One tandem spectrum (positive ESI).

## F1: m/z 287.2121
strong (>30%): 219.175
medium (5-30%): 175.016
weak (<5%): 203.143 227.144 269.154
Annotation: [M+H]+ of C18H26N2O; a weak lead is 2,6-ditert-butyl-4-(imidazol-1-ylmethyl)phenol, CC(C)(C)c1cc(Cn2ccnc2)cc(C(C)(C)C)c1O or something close to it. Likely class: Benzene and substituted derivatives. Retention time: 462 s.
Structure candidates for C18H26N2O [M+H]+, most likely first: 2,6-ditert-butyl-4-(imidazol-1-ylmethyl)phenol, CC(C)(C)c1cc(Cn2ccnc2)cc(C(C)(C)C)c1O, p=0.39 | not listed, p=0.61

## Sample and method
Source given for the study: environmental samples
MS platform: Q Exactive
Material: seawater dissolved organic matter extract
Time: initial
Extract: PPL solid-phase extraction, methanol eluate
Setting: dark incubation experiment
Project: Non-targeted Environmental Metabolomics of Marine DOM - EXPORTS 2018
